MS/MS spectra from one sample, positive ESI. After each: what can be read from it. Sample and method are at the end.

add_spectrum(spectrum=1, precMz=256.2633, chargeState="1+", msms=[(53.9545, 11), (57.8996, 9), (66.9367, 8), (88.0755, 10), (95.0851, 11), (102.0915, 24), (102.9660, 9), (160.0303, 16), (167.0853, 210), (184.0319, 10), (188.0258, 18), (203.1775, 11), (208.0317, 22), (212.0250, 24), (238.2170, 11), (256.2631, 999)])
Tentative composition C16H34NO+. The call may need more than this one scan. RT = 671 s

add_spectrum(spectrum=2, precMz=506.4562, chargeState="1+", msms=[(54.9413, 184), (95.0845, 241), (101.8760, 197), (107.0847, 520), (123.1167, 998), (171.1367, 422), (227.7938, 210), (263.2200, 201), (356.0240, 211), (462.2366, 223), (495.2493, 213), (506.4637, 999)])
Tentative composition C32H60NO3+. RT = 699 s

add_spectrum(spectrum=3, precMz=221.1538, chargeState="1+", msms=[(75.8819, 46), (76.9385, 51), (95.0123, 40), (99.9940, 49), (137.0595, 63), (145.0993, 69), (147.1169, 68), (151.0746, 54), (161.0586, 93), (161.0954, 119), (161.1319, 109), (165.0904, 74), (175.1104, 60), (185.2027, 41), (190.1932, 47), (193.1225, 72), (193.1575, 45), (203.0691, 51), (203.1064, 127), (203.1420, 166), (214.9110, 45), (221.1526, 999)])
Tentative composition C14H21O2+. (p = 0.86). RT = 905 s.
Assigned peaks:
- 221.1526 C14H21O2+ (precursor)
- 203.1420 C14H19O+ (loss of H2O)
- 193.1575 C13H21O+ (loss of CO)
- 193.1225 C12H17O2+ (loss of C2H4)
- 165.0904 C10H13O2+ (loss of C4H8)
- 161.1319 C12H17+ (loss of C2H4O2)
- 161.0954 C11H13O+ (loss of C3H8O)
- 151.0746 C9H11O2+ (loss of C5H10)
- 147.1169 C11H15+ (loss of C3H6O2)
- 137.0595 C8H9O2+ (loss of C6H12)
- 95.0123 C5H3O2+ (loss of C9H18)

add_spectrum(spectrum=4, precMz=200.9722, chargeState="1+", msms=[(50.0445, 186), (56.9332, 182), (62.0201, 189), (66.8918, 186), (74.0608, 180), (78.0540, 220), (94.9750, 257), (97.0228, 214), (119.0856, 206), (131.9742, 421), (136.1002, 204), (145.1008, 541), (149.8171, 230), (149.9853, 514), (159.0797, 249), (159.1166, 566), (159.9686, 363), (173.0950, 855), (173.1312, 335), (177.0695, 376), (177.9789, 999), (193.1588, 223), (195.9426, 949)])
Likely inorganic or metal-containing ion. A better scan would help confirm this. (p = 0.78). RT = 876 s

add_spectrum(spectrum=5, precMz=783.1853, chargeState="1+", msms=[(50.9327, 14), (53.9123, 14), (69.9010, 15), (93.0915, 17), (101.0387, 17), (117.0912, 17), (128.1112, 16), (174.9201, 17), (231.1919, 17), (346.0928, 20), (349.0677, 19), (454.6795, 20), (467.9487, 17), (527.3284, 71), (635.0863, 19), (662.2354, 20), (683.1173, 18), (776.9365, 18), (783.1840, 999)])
Small ions: 117.0912 C6H13O2+, 101.0387 C8H5+. RT = 702 s

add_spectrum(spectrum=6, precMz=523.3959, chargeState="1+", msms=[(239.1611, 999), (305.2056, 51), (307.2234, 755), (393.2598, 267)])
Ranked ion formulas (unconfirmed): C29H56NaO6+, score 0.18. RT = 683 s

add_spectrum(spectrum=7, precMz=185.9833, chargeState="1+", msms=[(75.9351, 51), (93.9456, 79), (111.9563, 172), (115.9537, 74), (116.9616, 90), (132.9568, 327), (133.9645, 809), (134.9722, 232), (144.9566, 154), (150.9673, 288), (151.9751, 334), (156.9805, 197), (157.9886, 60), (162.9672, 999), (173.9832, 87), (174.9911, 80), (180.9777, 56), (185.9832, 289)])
Likely inorganic or metal-containing ion. (p = 0.80). RT = 837 s

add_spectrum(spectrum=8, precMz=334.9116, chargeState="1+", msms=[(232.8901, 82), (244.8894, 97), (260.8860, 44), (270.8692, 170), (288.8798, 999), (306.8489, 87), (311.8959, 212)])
Likely inorganic or metal-containing ion. (p = 0.80). RT = 838 s

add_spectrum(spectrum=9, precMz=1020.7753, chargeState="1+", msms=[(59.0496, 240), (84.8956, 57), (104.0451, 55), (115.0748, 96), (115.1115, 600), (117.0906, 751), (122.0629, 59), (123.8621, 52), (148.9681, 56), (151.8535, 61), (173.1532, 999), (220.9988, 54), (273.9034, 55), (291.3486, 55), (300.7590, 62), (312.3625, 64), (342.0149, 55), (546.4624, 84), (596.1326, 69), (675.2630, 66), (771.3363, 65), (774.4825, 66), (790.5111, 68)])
Small ions: 173.1532 C10H21O2+, 117.0906 C6H13O2+, 115.1115 C7H15O+, 115.0748 C6H11O2+. RT = 680 s

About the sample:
Source given for the study: environmental samples
MS platform: LTQ Orbitrap Elite
Preparation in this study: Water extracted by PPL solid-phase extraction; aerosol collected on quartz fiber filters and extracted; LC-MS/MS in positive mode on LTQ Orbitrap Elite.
Latitude and longitude as deposited: 32.87 N, 117.25 W
Method: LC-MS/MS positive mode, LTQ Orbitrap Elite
Material: aerosol
Setting: coastal air
Title: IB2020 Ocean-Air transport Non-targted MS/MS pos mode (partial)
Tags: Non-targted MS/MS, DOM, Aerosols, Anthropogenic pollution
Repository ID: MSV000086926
